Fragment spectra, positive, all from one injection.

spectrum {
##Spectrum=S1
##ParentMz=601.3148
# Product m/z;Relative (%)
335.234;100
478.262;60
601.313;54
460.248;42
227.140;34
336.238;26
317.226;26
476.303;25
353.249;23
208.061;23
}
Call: Tentative composition C29H49N2O9S+. Class: Steroids and steroid derivatives. RT = 3.7 min.
Peak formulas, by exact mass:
  208.061: C10H10NO4+
  227.140: C11H19N2O3+
  478.262: C26H40NO5S+ (loss of C3H9NO4)
  601.313: precursor

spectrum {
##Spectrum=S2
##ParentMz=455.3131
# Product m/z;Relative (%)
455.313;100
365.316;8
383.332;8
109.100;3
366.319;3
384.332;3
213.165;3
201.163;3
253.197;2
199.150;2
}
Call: Formula: undetermined. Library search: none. RT = 5.8 min

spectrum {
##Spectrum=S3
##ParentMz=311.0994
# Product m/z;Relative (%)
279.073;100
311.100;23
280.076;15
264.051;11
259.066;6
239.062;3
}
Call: [M+H]+ of C15H13F3N2O2; best candidate, uncertain: COC(=O)c1cccnc1Nc1cccc(C(F)(F)F)c1C. RT = 6.8 min.
Structure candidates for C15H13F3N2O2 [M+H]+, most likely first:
  COC(=O)c1cccnc1Nc1cccc(C(F)(F)F)c1C 54%
  something else 46%
Peak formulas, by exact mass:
  279.073: C14H10F3N2O+ (loss of CH4O)
  311.100: precursor

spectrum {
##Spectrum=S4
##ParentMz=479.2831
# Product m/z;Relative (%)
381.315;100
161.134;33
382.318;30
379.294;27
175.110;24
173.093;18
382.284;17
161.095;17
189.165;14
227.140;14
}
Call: Formula: undetermined. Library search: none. RT = 6.4 min

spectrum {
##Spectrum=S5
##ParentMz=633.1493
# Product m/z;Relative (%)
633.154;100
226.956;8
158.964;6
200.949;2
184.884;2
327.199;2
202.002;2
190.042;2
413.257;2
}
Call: Reads as siloxane background ion. A better scan would help confirm this. RT = 8.2 min

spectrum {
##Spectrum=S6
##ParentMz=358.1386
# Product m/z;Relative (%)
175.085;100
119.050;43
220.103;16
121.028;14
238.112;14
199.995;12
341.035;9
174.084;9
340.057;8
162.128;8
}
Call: Tentative composition C18H20N3O5+. Another ion of the same compound would help confirm this. RT = 3.3 min.
Peak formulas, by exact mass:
  119.050: C8H7O+
  121.028: C7H5O2+
  162.128: C11H16N+ (loss of C7H4N2O5)
  175.085: C10H11N2O+ (loss of C8H9NO4)

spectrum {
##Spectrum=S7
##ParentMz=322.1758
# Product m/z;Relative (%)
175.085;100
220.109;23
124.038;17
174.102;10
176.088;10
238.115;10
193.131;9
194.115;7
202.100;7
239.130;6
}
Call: Formula candidates: C16H24N3O4+, score 0.14. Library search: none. RT = 3.5 min

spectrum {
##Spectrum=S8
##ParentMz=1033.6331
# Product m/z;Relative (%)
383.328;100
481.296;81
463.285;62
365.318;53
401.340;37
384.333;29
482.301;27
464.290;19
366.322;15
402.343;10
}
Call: Tentative composition C54H97O14S2+. RT = 5.4 min.
Peak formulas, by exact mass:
  365.318: C27H41+
  383.328: C27H43O+
  401.340: C27H45O2+

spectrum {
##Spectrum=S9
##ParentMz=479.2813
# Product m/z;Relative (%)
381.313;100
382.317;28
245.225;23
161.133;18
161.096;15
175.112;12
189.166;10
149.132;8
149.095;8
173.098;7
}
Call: Low-mass fragments fit 161.133 C12H17+. Formula: undetermined. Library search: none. RT = 6.4 min

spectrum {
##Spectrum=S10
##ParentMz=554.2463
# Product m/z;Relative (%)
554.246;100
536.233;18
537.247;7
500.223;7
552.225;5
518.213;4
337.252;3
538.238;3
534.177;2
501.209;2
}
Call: Neutral losses: H2O to 536.233. Formula candidates: C27H37N3NaO8+, score 0.15; C27H35F3N3O6+, score 0.11. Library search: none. RT = 4.2 min

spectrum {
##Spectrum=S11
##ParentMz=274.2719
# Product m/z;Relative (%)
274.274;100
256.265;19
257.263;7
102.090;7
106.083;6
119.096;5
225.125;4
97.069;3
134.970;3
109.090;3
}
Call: Ion formula C16H36NO2+; adduct and structure open. A better scan would help confirm this. RT = 4.9 min

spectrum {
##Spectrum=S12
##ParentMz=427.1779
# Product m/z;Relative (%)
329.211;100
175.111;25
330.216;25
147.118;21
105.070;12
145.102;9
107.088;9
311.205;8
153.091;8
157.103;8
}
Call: C21H31O7S+; most likely C21H30O7S as [M+H]+. No structure assigned. Class: Steroids and steroid derivatives. RT = 3.5 min.
Peak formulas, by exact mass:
  105.070: C8H9+
  145.102: C11H13+
  147.118: C11H15+
  153.091: C9H13O2+
  175.111: C12H15O+
  311.205: C18H31O2S+ (loss of C3O5)
  329.211: C21H29O3+ (loss of H2O4S)

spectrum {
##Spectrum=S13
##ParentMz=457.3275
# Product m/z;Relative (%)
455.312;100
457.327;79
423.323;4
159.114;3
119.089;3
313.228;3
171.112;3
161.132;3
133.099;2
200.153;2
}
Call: Ion formula C27H46NaO4+; adduct and structure open. Another ion of the same compound would help confirm this. RT = 5.9 min

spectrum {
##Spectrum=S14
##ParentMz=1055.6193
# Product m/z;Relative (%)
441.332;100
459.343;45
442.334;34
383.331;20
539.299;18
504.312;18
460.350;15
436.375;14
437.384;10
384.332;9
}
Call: C54H96NaO14S2+; most likely C27H48O7S as [2M+Na]+. No structure assigned. Class: Steroids and steroid derivatives. Another ion of the same compound would help confirm this. RT = 5.5 min.
Peak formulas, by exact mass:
  437.384: C28H53OS+

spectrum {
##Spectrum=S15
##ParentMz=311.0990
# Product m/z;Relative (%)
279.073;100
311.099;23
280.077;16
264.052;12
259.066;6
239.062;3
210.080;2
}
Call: [M+H]+ of C15H13F3N2O2; best candidate, uncertain: COC(=O)c1cccnc1Nc1cccc(C(F)(F)F)c1C. RT = 6.7 min.
Structure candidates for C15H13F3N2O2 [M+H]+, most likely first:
  COC(=O)c1cccnc1Nc1cccc(C(F)(F)F)c1C 54%
  something else 46%
Peak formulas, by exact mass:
  259.066: C14H9F2N2O+ (loss of CH5FO)
  279.073: C14H10F3N2O+ (loss of CH4O)
  311.099: precursor

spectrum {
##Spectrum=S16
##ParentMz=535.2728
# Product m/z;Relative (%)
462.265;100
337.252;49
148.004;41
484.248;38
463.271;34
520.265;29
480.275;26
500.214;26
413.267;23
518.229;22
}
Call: Tentative composition C27H44NaO7S+. Another ion of the same compound would help confirm this. RT = 4.3 min

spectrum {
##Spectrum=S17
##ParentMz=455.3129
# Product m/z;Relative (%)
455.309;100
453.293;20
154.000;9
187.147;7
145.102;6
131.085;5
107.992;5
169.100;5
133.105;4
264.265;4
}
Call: Ion formula C27H44NaO4+; adduct and structure open. Another ion of the same compound would help confirm this. RT = 6.1 min

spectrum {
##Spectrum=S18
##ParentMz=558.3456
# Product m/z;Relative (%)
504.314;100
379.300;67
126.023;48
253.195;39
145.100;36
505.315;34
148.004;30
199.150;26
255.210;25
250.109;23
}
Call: C29H52NO7S+; most likely C29H51NO7S as [M+H]+. No structure assigned. Class: Steroids and steroid derivatives. RT = 5.0 min.
Structure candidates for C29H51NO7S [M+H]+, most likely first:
  CC(CCCC(C)C1CCC2C3C(O)CC4CC(O)CCC4(C)C3CC(O)C12C)C(=O)NCCS(=O)(=O)O 44%
  something else 56%
Peak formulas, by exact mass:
  126.023: C2H8NO3S+
  145.100: C11H13+
  253.195: C19H25+
  255.210: C19H27+
  504.314: C29H46NO4S+ (loss of 3 H2O)

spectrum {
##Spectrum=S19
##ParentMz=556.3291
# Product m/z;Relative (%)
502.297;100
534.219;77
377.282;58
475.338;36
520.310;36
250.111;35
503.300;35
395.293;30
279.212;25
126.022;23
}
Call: C29H50NO7S+; most likely C29H49NO7S as [M+H]+. No structure assigned. Class: Steroids and steroid derivatives. RT = 4.8 min.
Structure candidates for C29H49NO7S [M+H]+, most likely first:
  CC(=CCCC(C)C1CCC2C3C(O)CC4CC(O)CCC4(C)C3CC(O)C12C)C(=O)NCCS(=O)(=O)O (in silico) 12%
  something else 88%
Peak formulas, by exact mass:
  126.022: C2H8NO3S+
  250.111: C10H20NO4S+
  377.282: C27H37O+ (loss of C2H13NO6S)
  475.338: C29H47O5+ (loss of H3NO2S)
  502.297: C29H44NO4S+ (loss of 3 H2O)
  520.310: C29H46NO5S+ (loss of 2 H2O)

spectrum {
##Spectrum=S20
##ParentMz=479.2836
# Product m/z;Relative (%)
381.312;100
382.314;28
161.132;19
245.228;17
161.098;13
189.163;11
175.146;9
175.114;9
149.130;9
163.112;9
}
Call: Low-mass fragments fit 161.132 C12H17+. Formula: undetermined. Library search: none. RT = 6.3 min

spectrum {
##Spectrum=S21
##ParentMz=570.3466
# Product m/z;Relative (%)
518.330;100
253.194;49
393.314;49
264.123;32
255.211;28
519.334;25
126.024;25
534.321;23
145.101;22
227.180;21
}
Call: C30H52NO7S+; most likely C30H51NO7S as [M+H]+. No structure assigned. Class: Steroids and steroid derivatives. A better scan would help confirm this. RT = 5.0 min.
Structure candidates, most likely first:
  CC(C=CC(C)C1CCC2C3C(O)CC4CC(O)CCC4(C)C3CC(O)C12C)C(C)C(=O)NCCS(=O)(=O)O as [M+H]+ (in silico) 9%
  CC(CCC(C)(O)C(C)C(=O)NCCS(=O)(=O)O)C1CCC2C3C(O)CC4CC(O)CCC4(C)C3CC(O)C12C as [M+H-H2O]+ (in silico) 4%
  something else 87%
Peak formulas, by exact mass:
  145.101: C11H13+
  227.180: C17H23+
  253.194: C19H25+
  255.211: C19H27+
  264.123: C14H18NO4+
  534.321: C30H48NO5S+ (loss of 2 H2O)

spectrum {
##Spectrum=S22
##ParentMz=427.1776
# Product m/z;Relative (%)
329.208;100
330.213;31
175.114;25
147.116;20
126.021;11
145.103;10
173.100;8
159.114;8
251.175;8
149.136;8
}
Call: Tentative composition C21H31O7S+. RT = 3.4 min.
Peak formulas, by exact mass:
  145.103: C8H17S+
  147.116: C11H15+
  173.100: C9H17OS+
  175.114: C9H19OS+
  329.208: C21H29O3+ (loss of H2O4S)

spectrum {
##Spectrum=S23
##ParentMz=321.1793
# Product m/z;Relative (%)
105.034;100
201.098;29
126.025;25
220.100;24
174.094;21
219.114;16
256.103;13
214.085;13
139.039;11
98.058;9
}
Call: C17H25N2O4+; most likely C17H24N2O4 as [M+H]+. No structure assigned. A better scan would help confirm this. RT = 3.7 min.
Peak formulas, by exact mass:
  105.034: C7H5O+
  139.039: C7H7O3+ (loss of C10H18N2O)
  219.114: C12H15N2O2+ (loss of C5H10O2)

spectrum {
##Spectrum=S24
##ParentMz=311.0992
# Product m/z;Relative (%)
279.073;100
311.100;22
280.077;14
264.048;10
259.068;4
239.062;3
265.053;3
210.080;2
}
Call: [M+H]+ of C15H13F3N2O2; best candidate, uncertain: COC(=O)c1cccnc1Nc1cccc(C(F)(F)F)c1C. RT = 7.4 min.
Structure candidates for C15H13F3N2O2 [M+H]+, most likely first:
  COC(=O)c1cccnc1Nc1cccc(C(F)(F)F)c1C 54%
  something else 46%
Peak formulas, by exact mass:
  279.073: C14H10F3N2O+ (loss of CH4O)
  311.100: precursor

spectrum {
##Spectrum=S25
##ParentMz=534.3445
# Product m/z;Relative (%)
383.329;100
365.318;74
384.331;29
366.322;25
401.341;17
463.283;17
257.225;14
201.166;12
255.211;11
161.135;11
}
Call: Tentative composition C27H52NO7S+. RT = 5.4 min

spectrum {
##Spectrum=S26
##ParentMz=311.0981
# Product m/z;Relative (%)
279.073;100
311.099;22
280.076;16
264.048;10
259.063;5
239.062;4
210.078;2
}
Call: [M+H]+ of C15H13F3N2O2; best candidate, uncertain: COC(=O)c1cccnc1Nc1cccc(C(F)(F)F)c1C. RT = 8.5 min.
Structure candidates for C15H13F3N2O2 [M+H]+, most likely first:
  COC(=O)c1cccnc1Nc1cccc(C(F)(F)F)c1C 54%
  something else 46%
Peak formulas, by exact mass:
  239.062: C11H9F2N2O2+ (loss of C4H5F)
  279.073: C14H10F3N2O+ (loss of CH4O)
  311.099: precursor

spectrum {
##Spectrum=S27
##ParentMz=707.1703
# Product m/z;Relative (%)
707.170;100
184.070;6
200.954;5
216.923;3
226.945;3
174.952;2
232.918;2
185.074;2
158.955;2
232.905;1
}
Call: Reads as siloxane background ion. A better scan would help confirm this. RT = 8.6 min

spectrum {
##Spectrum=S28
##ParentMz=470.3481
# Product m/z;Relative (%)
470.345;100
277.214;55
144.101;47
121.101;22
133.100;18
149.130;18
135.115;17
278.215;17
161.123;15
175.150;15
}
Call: Tentative composition C26H48NO6+. A better scan would help confirm this. RT = 5.5 min.
Peak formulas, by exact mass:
  121.101: C9H13+
  133.100: C10H13+
  135.115: C10H15+
  144.101: C7H14NO2+
  277.214: C18H29O2+ (loss of C8H19NO4)
  470.345: precursor

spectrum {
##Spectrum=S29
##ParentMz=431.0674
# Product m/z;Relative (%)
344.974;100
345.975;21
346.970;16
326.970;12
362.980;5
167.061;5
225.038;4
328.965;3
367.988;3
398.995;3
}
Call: Reads as inorganic or metal-containing ion. RT = 6.9 min

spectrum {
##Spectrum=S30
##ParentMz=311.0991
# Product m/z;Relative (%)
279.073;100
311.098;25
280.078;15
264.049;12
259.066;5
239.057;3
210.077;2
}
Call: [M+H]+ of C15H13F3N2O2; best candidate, uncertain: COC(=O)c1cccnc1Nc1cccc(C(F)(F)F)c1C. RT = 7.9 min.
Structure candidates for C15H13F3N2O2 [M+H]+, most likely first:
  COC(=O)c1cccnc1Nc1cccc(C(F)(F)F)c1C 54%
  something else 46%
Peak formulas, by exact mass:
  259.066: C14H9F2N2O+ (loss of CH5FO)
  279.073: C14H10F3N2O+ (loss of CH4O)
  311.098: precursor

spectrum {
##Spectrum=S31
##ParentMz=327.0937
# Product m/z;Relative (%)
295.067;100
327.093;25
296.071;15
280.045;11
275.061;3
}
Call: C15H14F3N2O3+; most likely C15H13F3N2O3 as [M+H]+. No structure assigned. RT = 5.7 min.
Structure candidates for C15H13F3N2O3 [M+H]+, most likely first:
  COC(=O)c1cccnc1Nc1ccc(OC)c(C(F)(F)F)c1 46%
  something else 54%
Peak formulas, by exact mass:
  295.067: C14H10F3N2O2+ (loss of CH4O)
  327.093: precursor

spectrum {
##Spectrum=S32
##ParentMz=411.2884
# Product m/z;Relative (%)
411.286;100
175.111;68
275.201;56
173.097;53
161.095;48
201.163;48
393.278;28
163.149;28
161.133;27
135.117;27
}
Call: Tentative composition C27H39O3+. A better scan would help confirm this. RT = 7.0 min.
Peak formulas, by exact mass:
  135.117: C10H15+
  161.095: C11H13O+
  161.133: C12H17+
  163.149: C12H19+
  173.097: C12H13O+
  175.111: C12H15O+
  201.163: C15H21+
  275.201: C18H27O2+ (loss of C9H12O)
  393.278: C27H37O2+ (loss of H2O)
  411.286: precursor

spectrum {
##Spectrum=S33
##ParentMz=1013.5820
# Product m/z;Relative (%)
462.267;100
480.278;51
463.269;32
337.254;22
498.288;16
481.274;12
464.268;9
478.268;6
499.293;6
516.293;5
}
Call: Tentative composition C52H89N2O13S2+. Another ion of the same compound would help confirm this. RT = 4.3 min

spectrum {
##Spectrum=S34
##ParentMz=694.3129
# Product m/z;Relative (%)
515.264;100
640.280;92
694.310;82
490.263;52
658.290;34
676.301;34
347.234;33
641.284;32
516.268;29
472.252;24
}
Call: Neutral losses: H2O to 676.301, 2 H2O to 658.290, 3 H2O to 640.280. Formula candidates: C38H49NO9P+, score 0.20. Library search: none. RT = 3.8 min

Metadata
Source given for the study: animalia
MS platform: maXis
Preparation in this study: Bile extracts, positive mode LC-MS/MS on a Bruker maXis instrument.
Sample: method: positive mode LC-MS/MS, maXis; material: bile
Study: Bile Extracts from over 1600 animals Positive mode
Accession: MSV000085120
